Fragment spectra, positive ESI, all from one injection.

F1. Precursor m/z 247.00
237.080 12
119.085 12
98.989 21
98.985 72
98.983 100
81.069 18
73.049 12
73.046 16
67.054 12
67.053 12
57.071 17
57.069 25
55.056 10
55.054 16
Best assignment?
Low-mass fragments fit 67.054 C5H7+, 55.054 C4H7+. Formula: undetermined. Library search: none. tR 13.3 min.

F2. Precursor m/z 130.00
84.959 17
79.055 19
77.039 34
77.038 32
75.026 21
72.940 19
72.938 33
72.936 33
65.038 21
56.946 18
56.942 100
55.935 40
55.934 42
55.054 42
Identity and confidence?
Formula: undetermined. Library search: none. tR 13.3 min.

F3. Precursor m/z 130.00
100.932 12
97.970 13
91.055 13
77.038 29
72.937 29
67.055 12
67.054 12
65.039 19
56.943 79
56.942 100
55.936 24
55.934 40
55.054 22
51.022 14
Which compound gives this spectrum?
Formula: undetermined. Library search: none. tR 13.3 min.

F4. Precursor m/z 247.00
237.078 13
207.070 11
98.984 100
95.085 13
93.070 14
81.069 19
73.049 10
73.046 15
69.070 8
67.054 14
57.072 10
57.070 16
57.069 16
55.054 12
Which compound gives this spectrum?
Low-mass fragments fit 55.054 C4H7+. Formula: undetermined. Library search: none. tR 13.3 min.

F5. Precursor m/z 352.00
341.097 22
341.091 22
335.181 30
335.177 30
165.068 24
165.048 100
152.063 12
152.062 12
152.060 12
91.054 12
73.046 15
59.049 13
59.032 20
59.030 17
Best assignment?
Low-mass fragments fit 59.049 C3H7O+. Formula: undetermined. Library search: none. tR 13.3 min.

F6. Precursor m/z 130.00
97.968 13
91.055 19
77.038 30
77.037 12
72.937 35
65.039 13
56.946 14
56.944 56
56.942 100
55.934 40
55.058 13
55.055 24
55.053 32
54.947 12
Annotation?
Formula: undetermined. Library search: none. tR 13.3 min.

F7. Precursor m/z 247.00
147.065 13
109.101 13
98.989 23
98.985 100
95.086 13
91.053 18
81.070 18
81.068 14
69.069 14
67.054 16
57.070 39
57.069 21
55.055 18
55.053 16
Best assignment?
Formula: undetermined. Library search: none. tR 13.3 min.

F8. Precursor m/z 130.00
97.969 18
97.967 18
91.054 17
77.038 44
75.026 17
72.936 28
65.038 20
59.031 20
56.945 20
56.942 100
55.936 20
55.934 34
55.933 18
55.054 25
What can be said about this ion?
Formula: undetermined. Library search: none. tR 13.3 min.

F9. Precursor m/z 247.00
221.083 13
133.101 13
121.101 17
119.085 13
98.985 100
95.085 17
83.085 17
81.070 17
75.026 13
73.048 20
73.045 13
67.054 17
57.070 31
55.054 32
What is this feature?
Low-mass fragments fit 55.054 C4H7+. Formula: undetermined. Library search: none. tR 13.3 min.

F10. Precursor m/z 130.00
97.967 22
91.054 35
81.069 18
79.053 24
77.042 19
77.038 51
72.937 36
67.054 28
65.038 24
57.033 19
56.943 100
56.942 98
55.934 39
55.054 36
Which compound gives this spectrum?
Formula: undetermined. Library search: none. tR 13.3 min.

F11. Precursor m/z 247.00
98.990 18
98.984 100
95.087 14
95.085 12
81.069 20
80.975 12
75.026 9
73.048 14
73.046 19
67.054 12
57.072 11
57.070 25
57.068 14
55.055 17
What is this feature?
Formula: undetermined. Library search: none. tR 13.3 min.

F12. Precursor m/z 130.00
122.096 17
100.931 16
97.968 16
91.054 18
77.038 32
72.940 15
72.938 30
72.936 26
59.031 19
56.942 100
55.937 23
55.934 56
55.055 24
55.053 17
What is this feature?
Formula: undetermined. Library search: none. tR 13.4 min.

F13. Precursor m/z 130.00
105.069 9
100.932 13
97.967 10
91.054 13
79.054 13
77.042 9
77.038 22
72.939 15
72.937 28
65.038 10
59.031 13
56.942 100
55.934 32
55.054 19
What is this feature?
Formula: undetermined. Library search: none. tR 13.4 min.

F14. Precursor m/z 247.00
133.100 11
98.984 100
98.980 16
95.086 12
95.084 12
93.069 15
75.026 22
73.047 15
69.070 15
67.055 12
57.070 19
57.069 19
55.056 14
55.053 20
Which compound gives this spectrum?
Formula: undetermined. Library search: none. tR 13.4 min.

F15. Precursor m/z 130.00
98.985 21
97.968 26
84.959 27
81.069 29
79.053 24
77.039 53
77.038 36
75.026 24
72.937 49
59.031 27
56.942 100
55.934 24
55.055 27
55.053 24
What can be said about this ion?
Formula: undetermined. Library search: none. tR 13.4 min.

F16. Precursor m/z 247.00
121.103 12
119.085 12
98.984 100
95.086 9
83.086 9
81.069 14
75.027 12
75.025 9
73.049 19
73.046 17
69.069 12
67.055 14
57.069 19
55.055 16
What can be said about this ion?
Formula: undetermined. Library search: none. tR 13.4 min.

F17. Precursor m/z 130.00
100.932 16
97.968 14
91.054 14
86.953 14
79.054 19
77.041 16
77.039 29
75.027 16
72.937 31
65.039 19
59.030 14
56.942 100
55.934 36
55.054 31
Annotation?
Formula: undetermined. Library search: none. tR 13.4 min.

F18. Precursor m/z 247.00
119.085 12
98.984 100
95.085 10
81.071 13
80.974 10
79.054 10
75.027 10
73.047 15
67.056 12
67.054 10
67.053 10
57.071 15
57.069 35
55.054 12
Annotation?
Low-mass fragments fit 79.054 C6H7+, 67.054 C5H7+, 55.054 C4H7+. Formula: undetermined. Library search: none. tR 13.4 min.

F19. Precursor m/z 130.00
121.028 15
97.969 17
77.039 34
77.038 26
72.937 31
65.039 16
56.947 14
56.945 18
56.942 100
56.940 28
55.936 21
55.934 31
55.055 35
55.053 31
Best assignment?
Formula: undetermined. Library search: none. tR 13.4 min.

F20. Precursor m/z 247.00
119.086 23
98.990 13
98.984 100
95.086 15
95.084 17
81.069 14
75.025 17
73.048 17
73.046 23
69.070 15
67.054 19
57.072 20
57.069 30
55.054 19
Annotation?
Low-mass fragments fit 67.054 C5H7+, 55.054 C4H7+. Formula: undetermined. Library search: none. tR 13.4 min.

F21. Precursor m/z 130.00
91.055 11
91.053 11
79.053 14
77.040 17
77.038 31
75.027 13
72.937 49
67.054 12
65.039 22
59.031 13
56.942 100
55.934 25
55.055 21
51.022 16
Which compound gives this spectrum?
Formula: undetermined. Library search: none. tR 13.4 min.

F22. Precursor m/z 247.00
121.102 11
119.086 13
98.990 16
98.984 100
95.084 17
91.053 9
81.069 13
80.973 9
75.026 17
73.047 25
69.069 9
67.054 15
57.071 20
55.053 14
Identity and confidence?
Low-mass fragments fit 67.054 C5H7+. Formula: undetermined. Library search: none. tR 13.4 min.

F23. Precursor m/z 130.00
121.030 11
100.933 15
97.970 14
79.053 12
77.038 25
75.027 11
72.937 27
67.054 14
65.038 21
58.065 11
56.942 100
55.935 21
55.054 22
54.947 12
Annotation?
Formula: undetermined. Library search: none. tR 13.4 min.

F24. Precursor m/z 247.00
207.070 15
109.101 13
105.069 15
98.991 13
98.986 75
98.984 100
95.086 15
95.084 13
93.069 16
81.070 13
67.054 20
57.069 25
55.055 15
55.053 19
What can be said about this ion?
Low-mass fragments fit 67.054 C5H7+. Formula: undetermined. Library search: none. tR 13.4 min.

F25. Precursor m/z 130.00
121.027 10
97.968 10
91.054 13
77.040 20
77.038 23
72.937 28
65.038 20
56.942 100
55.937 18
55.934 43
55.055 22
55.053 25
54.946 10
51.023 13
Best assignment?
Formula: undetermined. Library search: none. tR 13.4 min.

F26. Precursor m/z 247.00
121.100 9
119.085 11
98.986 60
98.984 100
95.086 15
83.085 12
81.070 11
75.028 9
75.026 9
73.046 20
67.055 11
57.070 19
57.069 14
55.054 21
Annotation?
Low-mass fragments fit 55.054 C4H7+. Formula: undetermined. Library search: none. tR 13.4 min.

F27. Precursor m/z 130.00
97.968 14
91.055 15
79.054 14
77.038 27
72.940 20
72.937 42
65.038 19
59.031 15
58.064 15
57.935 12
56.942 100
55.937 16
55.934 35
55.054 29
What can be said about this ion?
Formula: undetermined. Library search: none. tR 13.4 min.

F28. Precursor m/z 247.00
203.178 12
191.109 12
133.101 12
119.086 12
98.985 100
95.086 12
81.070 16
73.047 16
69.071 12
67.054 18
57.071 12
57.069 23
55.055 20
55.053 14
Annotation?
Formula: undetermined. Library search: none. tR 13.4 min.

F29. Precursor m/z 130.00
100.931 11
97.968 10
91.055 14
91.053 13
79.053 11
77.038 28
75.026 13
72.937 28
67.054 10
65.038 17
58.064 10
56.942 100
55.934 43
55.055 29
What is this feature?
Formula: undetermined. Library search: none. tR 13.4 min.

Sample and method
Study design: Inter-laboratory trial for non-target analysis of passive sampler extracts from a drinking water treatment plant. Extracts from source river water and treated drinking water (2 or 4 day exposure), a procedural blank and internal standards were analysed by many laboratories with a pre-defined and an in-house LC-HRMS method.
Run type: blank
Method: in-house method, reversed-phase LC-HRMS
Repository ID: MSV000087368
